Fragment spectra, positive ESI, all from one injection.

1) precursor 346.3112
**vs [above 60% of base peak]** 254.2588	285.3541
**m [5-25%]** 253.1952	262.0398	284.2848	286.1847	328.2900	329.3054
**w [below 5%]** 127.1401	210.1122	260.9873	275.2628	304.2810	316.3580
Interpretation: Composition C23H40NO+; not identified further. A better scan would help confirm this. Much of the strong signal is not assigned to this ion. RT 231 s.

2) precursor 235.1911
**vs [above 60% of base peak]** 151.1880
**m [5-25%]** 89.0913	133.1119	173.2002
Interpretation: Best ion formula, uncertain: C12H27O4+. A better scan would help confirm this. Much of the strong signal is not assigned to this ion. RT 232 s.

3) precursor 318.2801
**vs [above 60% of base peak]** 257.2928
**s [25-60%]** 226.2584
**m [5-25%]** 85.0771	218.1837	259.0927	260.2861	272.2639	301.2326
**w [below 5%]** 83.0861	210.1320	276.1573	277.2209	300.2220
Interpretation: Best ion formula, uncertain: C21H36NO+. A better scan would help confirm this. Much of the strong signal is not assigned to this ion. RT 234 s.

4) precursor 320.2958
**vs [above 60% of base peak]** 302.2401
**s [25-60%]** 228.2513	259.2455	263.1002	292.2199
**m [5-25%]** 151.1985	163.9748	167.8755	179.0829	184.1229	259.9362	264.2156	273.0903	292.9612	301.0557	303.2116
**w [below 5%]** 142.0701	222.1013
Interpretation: Best ion formula, uncertain: C21H38NO+. A better scan would help confirm this. Much of the strong signal is not assigned to this ion. RT 236 s.

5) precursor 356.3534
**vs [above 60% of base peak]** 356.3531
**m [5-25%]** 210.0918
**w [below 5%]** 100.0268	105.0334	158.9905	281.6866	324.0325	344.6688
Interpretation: Best ion formula, uncertain: C22H46NO2+. RT 237 s.

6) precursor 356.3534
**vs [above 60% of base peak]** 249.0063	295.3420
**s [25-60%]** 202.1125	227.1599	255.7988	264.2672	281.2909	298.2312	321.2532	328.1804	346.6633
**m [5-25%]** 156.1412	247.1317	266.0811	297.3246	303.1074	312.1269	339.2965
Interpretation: Best ion formula, uncertain: C22H46NO2+. Much of the strong signal is not assigned to this ion. RT 237 s.

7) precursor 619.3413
**vs [above 60% of base peak]** 401.1988 [C24H25N4O2+]	449.1983 [C28H25N4O2+]
**s [25-60%]** 106.0652 [C7H8N+]	270.1611 [C16H20N3O+]	296.1401 [C17H18N3O2+]	405.2084 [C27H25N4+]
**m [5-25%]** 100.1122 [C6H14N+]	132.0440 [C8H6NO+]	177.1037 [C10H13N2O+]	199.1224	225.1039 [C14H13N2O+]	268.1087 [C15H14N3O2+]	312.1498 [C21H18N3+]	324.2072 [C20H26N3O+]	350.1862	492.2048 [C29H26N5O3+]	520.2336	574.2817 [C35H36N5O3+ (loss of C2H7N)]
Interpretation: Likely formula C37H42N6O3 ([M+H]+, ion C37H43N6O3+). Confidence 0.78. RT 242 s.
Possible structures for C37H42N6O3 [M+H]+ (probability): CCNC(=O)Nc1ccc(Cc2ccc(NC(=O)Nc3ccc(Cc4ccc(NC(=O)NC5CCCCC5)cc4)cc3)cc2)cc1 (in silico) (15%) | not listed (85%)

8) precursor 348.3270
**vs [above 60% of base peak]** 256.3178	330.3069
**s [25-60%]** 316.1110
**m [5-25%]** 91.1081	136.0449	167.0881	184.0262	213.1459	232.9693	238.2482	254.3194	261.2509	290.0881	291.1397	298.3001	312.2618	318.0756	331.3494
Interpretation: Best ion formula, uncertain: C23H42NO+. A better scan would help confirm this. Much of the strong signal is not assigned to this ion. RT 244 s.

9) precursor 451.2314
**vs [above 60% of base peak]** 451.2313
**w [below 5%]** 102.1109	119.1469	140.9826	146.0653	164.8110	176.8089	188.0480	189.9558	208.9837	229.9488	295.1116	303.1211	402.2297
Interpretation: Composition C22H36NaO8+; not identified further. This ion alone may not settle the call. RT 248 s.

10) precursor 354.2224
**vs [above 60% of base peak]** 354.2225 [precursor]
**m [5-25%]** 194.0970 [C14H12N+]	208.1127 [C15H14N+]
**w [below 5%]** 103.0758	121.0399	201.1335	216.0164	237.7689	327.7599
Interpretation: Best ion formula, uncertain: C26H28N+. Confidence 0.84. RT 250 s.
Possible structures for C26H27N [M+H]+ (probability): CC1(C)c2ccccc2N(c2ccc3c(c2)CCCCC3)c2ccccc21 (14%) | Cc1ccc(N2c3ccccc3CCCc3ccccc32)c2c1CCCC2 (8%) | not listed (78%)

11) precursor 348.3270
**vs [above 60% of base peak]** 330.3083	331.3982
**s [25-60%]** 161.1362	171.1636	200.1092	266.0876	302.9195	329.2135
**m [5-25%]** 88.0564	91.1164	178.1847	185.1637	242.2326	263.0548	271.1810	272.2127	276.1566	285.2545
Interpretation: Composition C23H42NO+; not identified further. A better scan would help confirm this. Much of the strong signal is not assigned to this ion. RT 259 s.

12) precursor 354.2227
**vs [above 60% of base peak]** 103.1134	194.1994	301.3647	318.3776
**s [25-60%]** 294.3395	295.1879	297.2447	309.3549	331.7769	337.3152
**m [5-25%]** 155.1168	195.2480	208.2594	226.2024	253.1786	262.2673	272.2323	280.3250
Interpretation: Best ion formula, uncertain: C26H28N+. A better scan would help confirm this. Much of the strong signal is not assigned to this ion. RT 260 s.

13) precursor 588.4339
**vs [above 60% of base peak]** 133.0863 [C6H13O3+]
**m [5-25%]** 113.1334 [C8H17+]	117.0912 [C6H13O2+]	157.1601 [C10H21O+]	177.1127 [C8H17O4+]	201.1859 [C12H25O2+]
**w [below 5%]** 131.0709	175.0982	198.0500	221.1410	317.7696	324.0199	387.0576	413.9691	497.7241	533.8733	584.8188
Interpretation: [M+NH4]+ of C28H58O11; best candidate, uncertain: CCCCCCCCOCCOCCOCCOCCOCCOCCOCCOCCOCCOCCO. Confidence 0.60. RT 263 s.
Possible structures for C28H58O11 [M+NH4]+ (probability): CCCCCCCCOCCOCCOCCOCCOCCOCCOCCOCCOCCOCCO (60%) | CCCCC(CC)COCCOCCOCCOCCOCCOCCOCCOCCOCCOCCO (5%) | not listed (35%)

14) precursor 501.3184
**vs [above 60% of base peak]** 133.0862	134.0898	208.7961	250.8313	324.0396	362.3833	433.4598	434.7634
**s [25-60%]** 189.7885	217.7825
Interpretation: Composition C25H45N2O8+; not identified further. This ion alone may not settle the call. RT 265 s.

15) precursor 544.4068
**vs [above 60% of base peak]** 133.0865 [C6H13O3+]
**s [25-60%]** 177.1130 [C8H17O4+]
**m [5-25%]** 117.0915 [C6H13O2+]	157.1604	201.1865 [C12H25O2+]	221.1404	245.2117 [C14H29O3+]	386.3690
**w [below 5%]** 113.9709	126.1204	130.0700	322.9347	329.2151	341.3213	527.3817
Interpretation: [M+NH4]+ of C26H54O10; best candidate, uncertain: CCCCCCCCOCCOCCOCCOCCOCCOCCOCCOCCOCCO. Confidence 0.54. RT 265 s.
Possible structures for C26H54O10 [M+NH4]+ (probability): CCCCCCCCOCCOCCOCCOCCOCCOCCOCCOCCOCCO (54%) | CCCCC(CC)COCCOCCOCCOCCOCCOCCOCCOCCOCCO (6%) | not listed (40%)

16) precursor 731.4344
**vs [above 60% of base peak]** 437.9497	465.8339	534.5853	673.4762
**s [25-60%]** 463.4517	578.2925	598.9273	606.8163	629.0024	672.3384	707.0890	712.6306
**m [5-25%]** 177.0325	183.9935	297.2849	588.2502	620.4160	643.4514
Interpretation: Best ion formula, uncertain: C36H63N2O13+. This ion alone may not settle the call. Much of the strong signal is not assigned to this ion. RT 278 s.

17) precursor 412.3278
**vs [above 60% of base peak]** 133.0864 [C6H13O3+]
**s [25-60%]** 177.1128 [C8H17O4+]
**m [5-25%]** 113.1330 [C8H17+]	157.1593 [C10H21O+]	195.1237 [C8H19O5+]	201.1850 [C12H25O2+]	245.2119	283.1759 [C12H27O7+]	395.3005 [C20H43O7+ (loss of NH3)]
**w [below 5%]** 100.9501	167.1918	221.1386	239.1504 [C10H23O6+]	286.0179	299.7784	302.0533	340.2350	397.2750
Interpretation: [M+NH4]+ of C20H42O7; best candidate, uncertain: CCCCCCCCOCCOCCOCCOCCOCCOCCO. Confidence 0.54. RT 279 s.
Possible structures for C20H42O7 [M+NH4]+ (probability): CCCCCCCCOCCOCCOCCOCCOCCOCCO (54%) | not listed (46%)

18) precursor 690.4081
**vs [above 60% of base peak]** 155.0707 [C8H11O3+]	173.0814 [C8H13O4+]	401.2176 [C20H33O8+]	673.3809 [C34H57O13+ (loss of NH3)]
**s [25-60%]** 111.0443 [C6H7O2+]	129.0550 [C6H9O3+]	211.1335 [C12H19O3+]	217.1075 [C10H17O5+]	255.1597 [C14H23O4+]	445.2434 [C22H37O9+]
**m [5-25%]** 101.0603 [C5H9O2+]	141.0909 [C8H13O2+]	147.0651 [C6H11O4+]	229.1447 [C12H21O4+]	345.1552 [C16H25O8+]	483.2951 [C26H43O8+]	573.2925 [C28H45O12+]	629.3574
Interpretation: Likely formula C34H56O13 ([M+NH4]+, ion C34H60NO13+). Class: Carboxylic acids and derivatives. Confidence 0.81. RT 283 s.

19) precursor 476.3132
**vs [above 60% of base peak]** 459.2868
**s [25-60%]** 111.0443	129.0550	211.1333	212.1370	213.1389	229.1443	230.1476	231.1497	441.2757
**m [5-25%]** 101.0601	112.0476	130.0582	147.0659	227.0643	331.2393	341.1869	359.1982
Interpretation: Best ion formula, uncertain: C24H44NO8+. The selected precursor is its M+2 isotope peak. RT 289 s.

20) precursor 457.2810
**vs [above 60% of base peak]** 111.0443 [C6H7O2+]	129.0550 [C6H9O3+]
**s [25-60%]** 101.0599 [C5H9O2+]	130.0583	147.0655 [C6H11O4+]	211.1335 [C12H19O3+]	212.1367	229.1443 [C12H21O4+]	230.1475
**m [5-25%]** 112.0476	141.0912 [C8H13O2+]	142.0944	148.0688	193.1221 [C12H17O2+]	194.1271	340.1850
**w [below 5%]** 127.0761 [C7H11O2+]	422.2678
Interpretation: Best ion formula, uncertain: C24H41O8+. Confidence 0.54. RT 291 s.

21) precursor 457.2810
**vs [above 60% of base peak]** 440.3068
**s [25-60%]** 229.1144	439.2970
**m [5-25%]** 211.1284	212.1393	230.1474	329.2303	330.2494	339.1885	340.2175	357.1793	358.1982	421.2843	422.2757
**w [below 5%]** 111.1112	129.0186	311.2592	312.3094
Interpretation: Best ion formula, uncertain: C24H41O8+. A better scan would help confirm this. Much of the strong signal is not assigned to this ion. RT 291 s.

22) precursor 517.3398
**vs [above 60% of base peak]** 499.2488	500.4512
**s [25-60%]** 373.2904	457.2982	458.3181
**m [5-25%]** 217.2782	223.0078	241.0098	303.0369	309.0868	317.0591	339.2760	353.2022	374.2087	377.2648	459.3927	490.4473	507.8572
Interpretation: Best ion formula, uncertain: C28H45N4O5+. A better scan would help confirm this. Much of the strong signal is not assigned to this ion. RT 295 s.

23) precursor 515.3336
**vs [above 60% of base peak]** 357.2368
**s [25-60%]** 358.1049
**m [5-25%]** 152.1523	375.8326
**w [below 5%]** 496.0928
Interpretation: Composition C26H47N2O8+; not identified further. This ion alone may not settle the call. RT 297 s.

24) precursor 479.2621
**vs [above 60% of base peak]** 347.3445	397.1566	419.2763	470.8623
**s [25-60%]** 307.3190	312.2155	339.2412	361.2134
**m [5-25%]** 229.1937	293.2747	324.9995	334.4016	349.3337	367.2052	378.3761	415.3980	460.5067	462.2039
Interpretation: Composition C24H40NaO8+; not identified further. This ion alone may not settle the call. RT 299 s.

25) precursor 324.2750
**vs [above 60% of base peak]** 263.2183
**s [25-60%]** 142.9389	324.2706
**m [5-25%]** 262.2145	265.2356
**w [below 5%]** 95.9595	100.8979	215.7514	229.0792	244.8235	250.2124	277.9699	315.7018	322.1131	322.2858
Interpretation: Best ion formula, uncertain: C16H38NO5+. This ion alone may not settle the call. Much of the strong signal is not assigned to this ion. RT 300 s.

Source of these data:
Organism: Homo sapiens
Acquired on: LTQ Orbitrap Velos
Preparation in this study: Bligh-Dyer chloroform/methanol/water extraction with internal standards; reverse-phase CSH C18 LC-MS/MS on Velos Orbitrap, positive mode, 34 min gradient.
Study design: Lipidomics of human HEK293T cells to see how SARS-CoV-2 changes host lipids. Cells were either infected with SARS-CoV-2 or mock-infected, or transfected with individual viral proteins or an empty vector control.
Treatment: GFP plasmid
Strain: HEK293T
Time: 48 h
Material: cells
Data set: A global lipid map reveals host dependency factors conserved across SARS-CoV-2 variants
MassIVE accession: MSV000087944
